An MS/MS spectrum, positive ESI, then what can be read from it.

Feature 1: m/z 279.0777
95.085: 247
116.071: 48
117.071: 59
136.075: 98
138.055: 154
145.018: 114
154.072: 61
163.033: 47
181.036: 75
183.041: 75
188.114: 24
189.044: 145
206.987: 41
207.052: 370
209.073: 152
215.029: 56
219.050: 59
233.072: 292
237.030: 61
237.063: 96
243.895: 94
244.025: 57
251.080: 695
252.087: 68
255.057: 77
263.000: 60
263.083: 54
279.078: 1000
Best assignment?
Tentative composition C16H11N2O3+. This scan alone may not settle the call. RT = 0.8 min

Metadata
Species: Homo sapiens
MS platform: maXis
Run details: material: facial skin swab; method: C18 reverse phase, ESI positive, maXis; clinical group: healthy; extract: ethanol-water 1:1
Project: Shiseido skin samples
Tags: skin, beauty products
Repository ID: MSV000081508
